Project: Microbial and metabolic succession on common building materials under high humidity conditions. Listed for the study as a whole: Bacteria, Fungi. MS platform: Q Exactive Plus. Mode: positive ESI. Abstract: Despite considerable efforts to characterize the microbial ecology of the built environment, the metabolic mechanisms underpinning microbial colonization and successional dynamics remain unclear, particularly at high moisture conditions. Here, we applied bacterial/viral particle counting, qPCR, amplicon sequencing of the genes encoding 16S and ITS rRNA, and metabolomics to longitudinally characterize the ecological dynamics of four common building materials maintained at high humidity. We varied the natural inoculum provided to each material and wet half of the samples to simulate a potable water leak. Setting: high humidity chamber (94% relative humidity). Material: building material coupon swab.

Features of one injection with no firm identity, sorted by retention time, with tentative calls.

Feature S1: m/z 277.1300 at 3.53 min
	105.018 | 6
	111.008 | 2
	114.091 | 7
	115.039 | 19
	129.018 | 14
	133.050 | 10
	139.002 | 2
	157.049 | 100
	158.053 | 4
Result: Fragments with one fitting formula: 115.039 C5H7O3+, 114.091 C6H12NO+, 105.018 C3H5O4+. No formula scored well. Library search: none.

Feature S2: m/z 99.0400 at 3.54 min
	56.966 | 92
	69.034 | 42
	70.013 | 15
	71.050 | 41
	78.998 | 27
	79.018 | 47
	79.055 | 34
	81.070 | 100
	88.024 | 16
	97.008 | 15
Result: No formula scored well. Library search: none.

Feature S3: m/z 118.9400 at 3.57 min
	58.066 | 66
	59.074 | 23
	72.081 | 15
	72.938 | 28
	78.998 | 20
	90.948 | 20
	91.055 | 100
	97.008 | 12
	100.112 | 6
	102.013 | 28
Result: No formula scored well. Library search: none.

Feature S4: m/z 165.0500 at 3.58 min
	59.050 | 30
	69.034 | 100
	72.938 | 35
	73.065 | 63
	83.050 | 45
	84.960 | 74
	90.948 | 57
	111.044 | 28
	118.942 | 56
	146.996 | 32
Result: No formula scored well. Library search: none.

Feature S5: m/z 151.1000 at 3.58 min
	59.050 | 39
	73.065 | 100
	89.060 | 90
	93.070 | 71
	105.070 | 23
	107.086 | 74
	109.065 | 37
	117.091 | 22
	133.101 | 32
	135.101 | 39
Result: Fragments with one fitting formula: 109.065 C7H9O+, 107.086 C8H11+, 105.070 C8H9+, 93.070 C7H9+. No formula scored well. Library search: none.

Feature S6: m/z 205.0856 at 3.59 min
	57.071 | 10 C4H9+
	87.045 | 13 C4H7O2+
	113.964 | 5
	144.080 | 3
	146.060 | 37
	149.023 | 100 C8H5O3+ (loss of C4H8)
	150.027 | 3
	159.092 | 5
	163.941 | 14
	188.070 | 57
Result: Ion formula C12H13O3+; adduct and structure open. A better scan would help confirm this.

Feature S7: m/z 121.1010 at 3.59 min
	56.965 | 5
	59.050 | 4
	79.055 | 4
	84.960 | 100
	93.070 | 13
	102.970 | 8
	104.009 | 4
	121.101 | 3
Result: Tentative composition C9H13+. Much of the strong signal is not assigned to this ion.

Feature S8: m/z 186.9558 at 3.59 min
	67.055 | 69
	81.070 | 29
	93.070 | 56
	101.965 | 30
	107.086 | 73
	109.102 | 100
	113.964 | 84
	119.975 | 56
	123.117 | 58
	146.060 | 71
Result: Likely inorganic or metal-containing ion. A better scan would help confirm this.

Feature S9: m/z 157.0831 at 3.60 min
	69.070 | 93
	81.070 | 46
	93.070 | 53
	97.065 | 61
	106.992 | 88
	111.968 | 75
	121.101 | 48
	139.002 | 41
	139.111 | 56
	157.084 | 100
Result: Tentative composition C6H14NaO3+. This ion alone may not settle the call. Much of the strong signal is not assigned to this ion.

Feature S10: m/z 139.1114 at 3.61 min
	69.070 | 34 C5H9+ (loss of C4H6O)
	79.055 | 19 C6H7+ (loss of C3H8O)
	81.070 | 24 C6H9+ (loss of C3H6O)
	83.050 | 95 C5H7O+ (loss of C4H8)
	84.960 | 100
	93.070 | 51 C7H9+ (loss of C2H6O)
	95.086 | 22 C7H11+ (loss of C2H4O)
	121.028 | 19
	121.101 | 45 C9H13+ (loss of H2O)
	139.111 | 51 C9H15O+ precursor
Result: Ion formula C9H15O+; adduct and structure open.
Chance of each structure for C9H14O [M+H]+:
  Trans,cis-2,6-Nonadienal, CCC=CCCC=CC=O 0.14
  7-methyloct-6-en-1-yn-3-ol, C#CC(O)CCC=C(C)C 0.05
  CC(C)C1C=CC(=O)CC1 0.05
  none of these 0.76

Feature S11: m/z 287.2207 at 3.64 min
	69.070 | 100 C5H9+
	86.097 | 8
	95.050 | 8 C6H7O+
	98.985 | 10
	107.050 | 13 C7H7O+
	111.117 | 82 C8H15+
	113.964 | 13
	119.085 | 96 C9H11+
	125.001 | 8
	135.081 | 24 C9H11O+
Result: [M+H]+ of C16H30O4, probably 2,2,4-Trimethyl-1,3-pentadienol diisobutyrate, CC(C)C(=O)OCC(C)(C)C(OC(=O)C(C)C)C(C)C.
Chance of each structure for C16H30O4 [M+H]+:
  2,2,4-Trimethyl-1,3-pentadienol diisobutyrate, CC(C)C(=O)OCC(C)(C)C(OC(=O)C(C)C)C(C)C 0.79
  none of these 0.21

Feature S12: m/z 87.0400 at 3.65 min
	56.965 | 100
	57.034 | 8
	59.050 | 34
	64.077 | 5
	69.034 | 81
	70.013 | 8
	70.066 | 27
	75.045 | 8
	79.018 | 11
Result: No formula scored well. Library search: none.

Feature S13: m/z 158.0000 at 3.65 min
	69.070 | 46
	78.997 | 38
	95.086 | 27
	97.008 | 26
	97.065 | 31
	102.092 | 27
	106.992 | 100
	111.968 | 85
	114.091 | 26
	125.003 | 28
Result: No formula scored well. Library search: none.

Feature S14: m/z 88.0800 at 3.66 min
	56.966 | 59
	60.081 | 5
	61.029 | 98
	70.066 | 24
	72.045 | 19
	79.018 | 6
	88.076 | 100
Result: No formula scored well. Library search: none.

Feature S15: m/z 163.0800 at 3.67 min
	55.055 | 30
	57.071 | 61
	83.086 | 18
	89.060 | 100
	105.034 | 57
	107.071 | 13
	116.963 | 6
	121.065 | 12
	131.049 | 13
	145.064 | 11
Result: Fragments with one fitting formula: 89.060 C4H9O2+, 83.086 C6H11+, 57.071 C4H9+. Commonly read as 89.060 (polyethylene glycol unit), though other structures fit. No formula scored well. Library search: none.

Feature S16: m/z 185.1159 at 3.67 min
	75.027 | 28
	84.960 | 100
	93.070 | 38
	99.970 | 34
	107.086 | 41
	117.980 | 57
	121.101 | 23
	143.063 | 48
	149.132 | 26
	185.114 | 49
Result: Ion formula C10H17O3+; adduct and structure open. A better scan would help confirm this. Much of the strong signal is not assigned to this ion.

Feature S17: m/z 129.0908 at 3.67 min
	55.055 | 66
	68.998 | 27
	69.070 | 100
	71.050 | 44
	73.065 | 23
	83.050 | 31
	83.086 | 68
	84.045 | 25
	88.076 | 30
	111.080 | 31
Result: Losses from the precursor: H2O to 111.080, CH2O2 to 83.086, C2H6O to 83.050, C2H4O2 to 69.070. Fragments with one fitting formula: 111.080 C7H11O+, 88.076 C4H10NO+, 84.045 C4H6NO+, 83.086 C6H11+, 83.050 C5H7O+, 73.065 C4H9O+, 71.050 C4H7O+, 69.070 C5H9+. Commonly read as 84.045 (glutamate or glutamine fragment), though other structures fit. No formula scored well. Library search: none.

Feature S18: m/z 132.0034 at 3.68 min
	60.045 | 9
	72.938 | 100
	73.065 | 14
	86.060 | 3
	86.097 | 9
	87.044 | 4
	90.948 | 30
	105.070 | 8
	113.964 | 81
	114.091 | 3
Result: No formula scored well. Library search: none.

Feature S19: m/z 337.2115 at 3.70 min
	60.082 | 72 C3H10N+
	114.092 | 8 C6H12NO+
	136.076 | 15 C8H10NO+
	149.023 | 10 C8H5O3+
	182.081 | 13 C9H12NO3+
	210.237 | 7
	290.891 | 7
	308.694 | 7
	308.901 | 11
	337.211 | 100 C18H29N2O4+ precursor
Result: Tentative composition C18H29N2O4+.

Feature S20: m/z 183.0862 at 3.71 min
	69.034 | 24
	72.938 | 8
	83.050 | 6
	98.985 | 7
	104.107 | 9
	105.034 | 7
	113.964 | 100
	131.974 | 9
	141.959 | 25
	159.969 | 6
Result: Ion formula C6H15O6+; adduct and structure open. Much of the strong signal is not assigned to this ion.

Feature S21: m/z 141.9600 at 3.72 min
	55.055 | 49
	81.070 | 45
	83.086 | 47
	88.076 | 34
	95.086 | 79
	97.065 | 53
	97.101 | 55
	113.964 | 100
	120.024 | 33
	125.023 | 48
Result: No formula scored well. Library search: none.

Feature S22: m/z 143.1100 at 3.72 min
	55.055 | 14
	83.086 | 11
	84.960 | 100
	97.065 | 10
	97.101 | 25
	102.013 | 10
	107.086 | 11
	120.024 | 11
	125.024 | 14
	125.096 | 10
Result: No formula scored well. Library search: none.

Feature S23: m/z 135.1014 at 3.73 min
	57.034 | 3
	59.050 | 6 C3H7O+ (loss of C3H8O2)
	69.034 | 5 C4H5O+ (loss of C2H10O2)
	73.065 | 100 C4H9O+ (piece *CCOCC)
	74.069 | 3
	89.060 | 15 C4H9O2+ (loss of C2H6O)
	95.049 | 3
	107.049 | 5
Result: [M+H]+ of C6H14O3, probably 2-(2-Ethoxyethoxy)ethanol, CCOCCOCCO. Likely class: Organooxygen compounds.
Chance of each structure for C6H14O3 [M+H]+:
  2-(2-Ethoxyethoxy)ethanol, CCOCCOCCO 0.80
  none of these 0.20

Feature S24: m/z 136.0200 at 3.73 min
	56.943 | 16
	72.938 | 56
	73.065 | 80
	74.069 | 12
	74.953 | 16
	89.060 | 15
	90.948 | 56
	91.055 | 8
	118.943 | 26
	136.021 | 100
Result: No formula scored well. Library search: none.

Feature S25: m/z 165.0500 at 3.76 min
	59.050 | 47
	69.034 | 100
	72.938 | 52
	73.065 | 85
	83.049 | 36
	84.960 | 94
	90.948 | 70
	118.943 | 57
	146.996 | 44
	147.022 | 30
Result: No formula scored well. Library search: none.

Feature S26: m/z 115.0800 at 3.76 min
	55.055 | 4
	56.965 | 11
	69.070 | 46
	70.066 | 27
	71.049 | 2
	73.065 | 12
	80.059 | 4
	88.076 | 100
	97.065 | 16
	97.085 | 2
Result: No formula scored well. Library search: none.

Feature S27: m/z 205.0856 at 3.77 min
	57.071 | 8 C4H9+
	87.044 | 12 C4H7O2+
	96.961 | 4
	113.964 | 4
	146.060 | 8
	149.023 | 100 C8H5O3+ (loss of C4H8)
	150.027 | 4
	163.929 | 2
	163.940 | 16
	188.070 | 14
Result: Ion formula C12H13O3+; adduct and structure open. A better scan would help confirm this.
Chance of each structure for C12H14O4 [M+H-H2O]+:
  Diethyl phthalate, CCOC(=O)c1ccccc1C(=O)OCC 0.09
  Monobutyl phthalate, CCCCOC(=O)c1ccccc1C(=O)O 0.09
  none of these 0.82

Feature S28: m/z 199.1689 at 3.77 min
	55.055 | 7 C4H7+
	69.034 | 8 C4H5O+
	69.071 | 100 C5H9+
	74.097 | 20
	81.070 | 5 C6H9+
	83.086 | 9 C6H11+
	96.961 | 7
	106.992 | 6
	111.117 | 54 C8H15+ (loss of C4H8O2)
	128.951 | 8
Result: Ion C12H23O2+, likely [M+H]+ of C12H22O2; structure open.

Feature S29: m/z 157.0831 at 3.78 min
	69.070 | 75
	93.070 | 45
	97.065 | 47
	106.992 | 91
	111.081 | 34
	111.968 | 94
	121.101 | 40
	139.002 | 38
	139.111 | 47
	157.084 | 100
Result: Tentative composition C6H14NaO3+. A better scan would help confirm this. Much of the strong signal is not assigned to this ion.

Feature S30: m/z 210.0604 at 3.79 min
	107.049 | 82
	111.008 | 21 C5H3O3+ (loss of CH9NO4)
	129.018 | 100 C5H5O4+ (loss of CH7NO3)
	133.065 | 33
	139.003 | 50
	147.029 | 11 C5H7O5+ (loss of CH5NO2)
	149.060 | 22
	157.013 | 27 C6H5O5+ (loss of 2 H2O + NH3)
	168.102 | 26
	192.102 | 31
Result: [M+NH4]+ of C6H8O7, probably Citric acid, O=C(O)CC(O)(CC(=O)O)C(=O)O. Likely class: Carboxylic acids and derivatives.
Chance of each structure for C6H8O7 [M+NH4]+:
  Citric acid, O=C(O)CC(O)(CC(=O)O)C(=O)O 0.72
  2-(dioxiran-3-ylmethyl)-2-hydroxybutanedioic acid, O=C(O)CC(O)(CC1OO1)C(=O)O 0.06
  2-[(3R)-3,5,5-trihydroxy-2-oxooxolan-3-yl]acetic acid, O=C(O)CC1(O)CC(O)(O)OC1=O 0.03
  none of these 0.19

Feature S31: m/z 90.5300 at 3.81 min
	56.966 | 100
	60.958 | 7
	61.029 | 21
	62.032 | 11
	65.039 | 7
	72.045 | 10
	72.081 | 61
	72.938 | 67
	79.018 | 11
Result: No formula scored well. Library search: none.

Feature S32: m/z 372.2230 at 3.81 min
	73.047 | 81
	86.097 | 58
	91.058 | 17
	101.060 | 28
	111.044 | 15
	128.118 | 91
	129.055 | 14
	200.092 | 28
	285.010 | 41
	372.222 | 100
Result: Fragments with one fitting formula: 129.055 C6H9O3+, 128.118 C6H14N3+, 111.044 C6H7O2+, 101.060 C5H9O2+, 86.097 C5H12N+. Commonly read as 86.097 (leucine or isoleucine immonium), though other structures fit. No formula scored well. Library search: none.

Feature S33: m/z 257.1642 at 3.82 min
	81.070 | 5 C6H9+
	85.029 | 6
	105.034 | 6 C7H5O+
	131.049 | 19 C9H7O+
	134.827 | 5
	163.075 | 17
	168.081 | 11 C12H10N+ (loss of C4H11NO)
	208.112 | 9 C15H14N+ (loss of CH7NO)
	239.154 | 100 C16H19N2+ (loss of H2O)
	257.165 | 44 C16H21N2O+ precursor
Result: Tentatively Chanoclavine-I, CNC1Cc2c[nH]c3cccc(c23)C1C=C(C)CO (C16H20N2O, [M+H]+). Likely class: Ergoline and derivatives.
Chance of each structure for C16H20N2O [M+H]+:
  Chanoclavine-I, CNC1Cc2c[nH]c3cccc(c23)C1C=C(C)CO 0.51
  CN1CC(C)(O)CC2c3cccc4[nH]cc(c34)CC21 0.22
  Fumigaclavine B, CC1CN(C)C2Cc3c[nH]c4cccc(c34)C2C1O 0.12
  none of these 0.15

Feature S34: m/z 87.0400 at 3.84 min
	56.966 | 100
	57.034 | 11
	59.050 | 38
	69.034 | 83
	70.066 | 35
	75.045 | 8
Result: No formula scored well. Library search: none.
